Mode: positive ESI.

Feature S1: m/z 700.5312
81.0693,0.450 C6H9+
86.0931,0.118
95.0861,0.303 C7H11+
97.0637,0.055
97.1007,0.140 C7H13+
98.9836,0.053 H4O4P+
99.0786,0.087
103.0540,0.087 C8H7+
113.0565,0.079
119.0852,0.058 C9H11+
124.9978,0.103
155.0071,0.084
185.0776,0.097
238.2346,0.074
266.2835,0.126 C18H36N+
279.2643,0.097
284.2986,0.068
306.2856,0.145
337.2758,1.000 C24H35N+•
338.2823,0.300 C17H41NO3P+
339.2988,0.047
364.2513,0.095
365.2655,0.066
420.2821,0.042
560.5278,0.045
700.5372,0.221
ID: Best ion formula, uncertain: C39H75NO7P+. Confidence 0.80. It comes off at 6.2 min.

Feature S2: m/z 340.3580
81.0661,0.029
82.0644,0.018 C5H8N+
85.1015,0.020 C6H13+
86.0601,0.013 C4H8NO+
88.0748,0.121 C4H10NO+
89.0750,0.016
97.1007,0.024 C7H13+
100.0756,0.019 C5H10NO+
102.0914,0.068 C5H12NO+
105.0509,0.023
114.0967,0.015
116.1049,0.022
128.1042,0.043
134.1002,0.022
172.1696,0.016 C10H22NO+
208.9413,0.026
214.2144,0.020
218.0811,0.013
322.2044,0.013
322.3043,0.021
338.3728,0.014
340.3573,1.000 C22H46NO+ (precursor)
ID: Likely formula C22H45NO ([M+H]+, ion C22H46NO+). Confidence 0.82. It comes off at 5.2 min.
Candidates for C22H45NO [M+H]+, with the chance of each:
- Docosanamide, CCCCCCCCCCCCCCCCCCCCCC(N)=O: 0.39
- other: 0.61

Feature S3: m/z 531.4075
77.0061,0.398 C2H5OS+
78.0068,0.067
79.0003,0.087
79.0553,0.071
85.1014,0.124 C6H13+
86.9924,0.093
89.0036,0.082
105.0000,1.000 C3H5O2S+
113.0404,0.058
123.0127,0.067
132.0764,0.040
139.0636,0.076
195.0345,0.064
205.1489,0.096
273.1874,0.189 C15H29O2S+
345.2130,0.140
531.4042,0.353 C30H59O5S+ (precursor)
ID: [M+H]+ of C30H58O5S; a weak lead is CCCCCCCCCCCCOC(=O)CCSCCC(=O)OCCCCCCC(O)CCCCC or something close to it. A better scan would help confirm this. Confidence 0.54. It comes off at 5.6 min.
Candidates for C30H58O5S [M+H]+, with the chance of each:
- Didodecyl 3,3'-sulphinylbispropionate, CCCCCCCCCCCCOC(=O)CC[S+]([O-])CCC(=O)OCCCCCCCCCCCC: 0.24
- CCCCCCCCCCCCOC(=O)CCSCCC(=O)OCCCCCCC(O)CCCCC: 0.03
- other: 0.73

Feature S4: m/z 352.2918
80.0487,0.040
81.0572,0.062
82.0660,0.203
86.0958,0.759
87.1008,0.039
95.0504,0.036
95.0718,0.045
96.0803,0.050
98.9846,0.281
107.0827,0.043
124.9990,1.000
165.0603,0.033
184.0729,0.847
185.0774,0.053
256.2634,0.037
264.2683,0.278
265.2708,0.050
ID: Fragments with one fitting formula: 96.0803 C6H10N+, 86.0958 C5H12N+. It comes off at 5.1 min.

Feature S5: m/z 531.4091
77.0058,0.399 C2H5OS+
85.0999,0.072
105.0010,1.000 C3H5O2S+
106.0030,0.044
106.9946,0.048
123.0119,0.035
124.0169,0.034
273.1905,0.085
345.2122,0.171
531.4111,0.260 C30H59O5S+ (precursor)
ID: Likely formula C30H58O5S ([M+H]+, ion C30H59O5S+). A better scan would help confirm this. Confidence 0.80. It comes off at 5.7 min.
Candidates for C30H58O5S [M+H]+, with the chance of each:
- Didodecyl 3,3'-sulphinylbispropionate, CCCCCCCCCCCCOC(=O)CC[S+]([O-])CCC(=O)OCCCCCCCCCCCC: 0.09
- CCCCCCCCCCCCOC(=O)CCSCC(O)C(=O)OCCCCCCCCCCCC: 0.05
- CCCCCCCCCCCCOC(=O)CCSCCC(=O)OCCCCCCCCCCCCO (in silico): 0.05
- other: 0.81

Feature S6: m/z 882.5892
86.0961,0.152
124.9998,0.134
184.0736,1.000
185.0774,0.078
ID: Best ion formula, uncertain: C52H83NO8P+. The selected precursor is its M+2 isotope peak. Confidence 0.52. It comes off at 5.5 min.

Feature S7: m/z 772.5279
81.0695,0.056 C6H9+
86.0964,0.161 C5H12N+
91.0539,0.053 C7H7+
93.0702,0.062 C7H9+
105.0695,0.043 C8H9+
107.0854,0.032
124.9993,0.147
131.0847,0.045 C10H11+
184.0732,1.000
185.0766,0.043
385.2749,0.105 C25H37O3+
386.2777,0.052
770.5839,0.032
ID: Best ion formula, uncertain: C45H75NO7P+. This ion alone may not settle the call. Confidence 0.71. It comes off at 5.6 min.

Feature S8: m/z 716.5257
79.0531,0.033
81.0697,0.206 C6H9+
83.0855,0.040 C6H11+
85.0996,0.074
86.0958,0.180 C5H12N+
93.0714,0.034
95.0853,0.186 C7H11+
98.9841,0.041 H4O4P+
105.0700,0.058 C8H9+
109.1025,0.079
123.1176,0.046 C9H15+
124.9993,0.182
184.0732,1.000
185.0754,0.064
282.2795,0.074 C18H36NO+
306.2851,0.033
337.2714,0.047
575.5024,0.357 C37H67O4+
576.5087,0.197 C33H71NO4P+
577.5162,0.045 C37H69O4+
ID: Composition C39H75NO8P+; not identified further. A better scan would help confirm this. Confidence 0.96. It comes off at 5.9 min.

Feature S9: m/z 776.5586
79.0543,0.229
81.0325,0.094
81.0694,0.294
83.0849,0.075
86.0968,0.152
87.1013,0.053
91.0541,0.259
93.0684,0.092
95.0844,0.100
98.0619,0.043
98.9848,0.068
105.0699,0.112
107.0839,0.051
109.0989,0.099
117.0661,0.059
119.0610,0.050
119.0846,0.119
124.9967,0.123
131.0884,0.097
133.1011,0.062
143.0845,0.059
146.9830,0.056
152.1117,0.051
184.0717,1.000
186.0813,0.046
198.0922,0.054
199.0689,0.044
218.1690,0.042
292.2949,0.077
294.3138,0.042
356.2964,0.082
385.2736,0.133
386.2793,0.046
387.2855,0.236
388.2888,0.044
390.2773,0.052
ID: Composition C45H79NO7P+; not identified further. A better scan would help confirm this. It comes off at 6.2 min.

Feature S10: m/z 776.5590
77.0378,0.047 C6H5+
79.0539,0.090 C6H7+
81.0339,0.096 C5H5O+
81.0701,0.237 C6H9+
86.0956,0.289 C5H12N+
87.0996,0.104
91.0540,0.181 C7H7+
93.0669,0.094
95.0855,0.089 C7H11+
97.0646,0.048 C6H9O+
98.0571,0.057
104.1013,0.049
105.0714,0.109
106.0704,0.057
109.0996,0.079
117.0701,0.083 C9H9+
119.0826,0.125
120.0903,0.047
121.0984,0.077
123.1196,0.051
124.9998,0.190
134.1044,0.049
143.0843,0.067
145.1028,0.081
147.1188,0.069
171.1125,0.054
184.0737,1.000
292.3012,0.066 C20H38N+
307.2979,0.047 C21H39O+
385.2756,0.143
387.2903,0.422 C25H39O3+
390.2800,0.051 C27H36NO+
391.2847,0.109 C24H39O4+
508.2728,0.048
635.5401,0.073 C43H71O3+
776.5572,0.058 C45H79NO7P+ (precursor)
ID: Composition C45H79NO7P+; not identified further. Likely class: Glycerophospholipids. A better scan would help confirm this. Confidence 0.95. It comes off at 6.1 min.

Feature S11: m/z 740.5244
79.0536,0.094 C6H7+
80.0590,0.032
81.0702,0.312 C6H9+
82.0742,0.036
83.0872,0.036
86.0970,0.105 C5H12N+
91.0534,0.143 C7H7+
93.0688,0.081
95.0511,0.030
95.0856,0.110 C7H11+
97.0996,0.033
105.0707,0.062 C8H9+
109.1004,0.096 C8H13+
116.9967,0.032
123.1195,0.052
124.9988,0.062
135.1157,0.089
143.0833,0.033
153.1310,0.058
155.0091,0.038
184.0734,1.000
185.0750,0.067
263.2351,0.087
306.2761,0.051
319.3270,0.030
331.2919,0.034
339.2740,0.043
599.1480,0.031
599.5057,0.479 C39H67O4+
600.5084,0.261 C35H71NO4P+
601.5111,0.039
740.5161,0.053 C41H75NO8P+ (precursor)
ID: Best ion formula, uncertain: C41H75NO8P+. Likely class: Glycerophospholipids. Confidence 0.89. It comes off at 5.5 min.

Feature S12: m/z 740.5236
79.0540,0.248 C6H7+
81.0700,0.346 C6H9+
83.0854,0.113 C6H11+
85.1018,0.130 C6H13+
86.0963,0.291 C5H12N+
91.0539,0.360 C7H7+
93.0698,0.202 C7H9+
95.0495,0.046 C6H7O+
95.0856,0.407 C7H11+
105.0440,0.059
105.0694,0.200 C8H9+
107.0851,0.053 C8H11+
109.1006,0.115 C8H13+
117.0700,0.042 C9H9+
119.0863,0.168 C9H11+
121.1007,0.060 C9H13+
123.1165,0.049 C9H15+
125.0000,0.198
131.0850,0.076 C10H11+
133.1009,0.128 C10H13+
147.1181,0.047
157.1020,0.041 C12H13+
171.1160,0.054 C13H15+
184.0736,1.000
203.1787,0.099 C15H23+
239.2366,0.064 C16H31O+
282.2782,0.135 C18H36NO+
313.2742,0.402 C19H37O3+
314.2794,0.110
330.2795,0.096 C22H36NO+
361.2749,0.050 C23H37O3+
367.2841,0.051 C22H39O4+
599.5043,0.999 C39H67O4+
600.5071,0.406
601.5163,0.115 C39H69O4+
740.5185,0.161 C41H75NO8P+ (precursor)
ID: Best ion formula, uncertain: C41H75NO8P+. Likely class: Glycerophospholipids. Confidence 0.89. It comes off at 5.8 min.

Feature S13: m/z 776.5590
79.0544,0.212 C6H7+
81.0699,0.189 C6H9+
86.0967,0.146 C5H12N+
91.0541,0.364 C7H7+
93.0698,0.198 C7H9+
94.0728,0.043
95.0845,0.144 C7H11+
97.0665,0.056
97.1013,0.063 C7H13+
105.0437,0.081
105.0702,0.158 C8H9+
107.0844,0.091
117.0703,0.074 C9H9+
119.0836,0.108
121.0998,0.051
124.9984,0.238
128.0672,0.035
129.0689,0.054 C10H9+
130.0779,0.056
131.0864,0.062 C10H11+
133.1014,0.104 C10H13+
143.0875,0.040
145.1027,0.052
159.1172,0.041 C12H15+
184.0733,1.000
185.0778,0.068
294.3153,0.169 C20H40N+
307.3043,0.102
385.2728,0.618
386.2782,0.141
387.2907,0.150 C25H39O3+
388.2873,0.051
392.2903,0.069 C20H43NO4P+
635.5427,0.043 C43H71O3+
639.5344,0.044
776.5538,0.087 C45H79NO7P+ (precursor)
ID: Best ion formula, uncertain: C45H79NO7P+. Likely class: Glycerophospholipids. Confidence 0.85. It comes off at 6.3 min.

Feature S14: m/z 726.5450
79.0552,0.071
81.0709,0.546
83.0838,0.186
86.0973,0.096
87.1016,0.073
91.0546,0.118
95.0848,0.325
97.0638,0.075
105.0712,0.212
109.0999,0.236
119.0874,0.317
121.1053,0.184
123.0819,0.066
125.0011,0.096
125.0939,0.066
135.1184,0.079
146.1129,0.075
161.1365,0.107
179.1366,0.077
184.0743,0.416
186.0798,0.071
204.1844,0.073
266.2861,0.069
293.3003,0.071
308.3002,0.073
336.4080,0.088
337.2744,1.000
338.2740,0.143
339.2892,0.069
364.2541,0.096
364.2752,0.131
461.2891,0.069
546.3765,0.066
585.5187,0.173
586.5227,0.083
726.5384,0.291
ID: Best ion formula, uncertain: C41H77NO7P+. It comes off at 6.3 min.

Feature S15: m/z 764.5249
79.0542,0.074 C6H7+
81.0703,0.073 C6H9+
86.0961,0.228 C5H12N+
91.0540,0.080 C7H7+
93.0700,0.063 C7H9+
95.0850,0.085 C7H11+
117.0715,0.036
119.0862,0.032
124.9992,0.195
184.0736,1.000
185.0759,0.055
621.4851,0.075
622.4865,0.034
623.5021,0.097 C41H67O4+
624.5121,0.041 C37H71NO4P+
ID: Best ion formula, uncertain: C43H75NO8P+. Likely class: Glycerophospholipids. Confidence 0.76. It comes off at 5.3 min.

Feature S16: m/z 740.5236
79.0546,0.205 C6H7+
81.0696,0.230 C6H9+
82.0739,0.074
83.0841,0.030
86.0965,0.132 C5H12N+
91.0546,0.152 C7H7+
93.0693,0.058 C7H9+
95.0855,0.347 C7H11+
96.0894,0.034
105.0708,0.055 C8H9+
107.0848,0.092 C8H11+
109.0984,0.072
121.1010,0.033
123.1185,0.053
124.9961,0.153
133.0980,0.033
137.1322,0.082 C10H17+
170.1170,0.043 C9H16NO2+
175.1470,0.092
184.0727,1.000
185.0797,0.057
189.1630,0.037
245.2260,0.038
263.2344,0.048
306.2773,0.073
313.2759,0.065
330.2910,0.030
338.2812,0.036
599.5064,0.565
600.2617,0.031
600.5127,0.336 C35H71NO4P+
601.5074,0.084
740.5203,0.056 C41H75NO8P+ (precursor)
ID: Best ion formula, uncertain: C41H75NO8P+. Confidence 0.89. It comes off at 5.5 min.

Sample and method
Organism: Mus musculus
MS platform: maXis
Sample: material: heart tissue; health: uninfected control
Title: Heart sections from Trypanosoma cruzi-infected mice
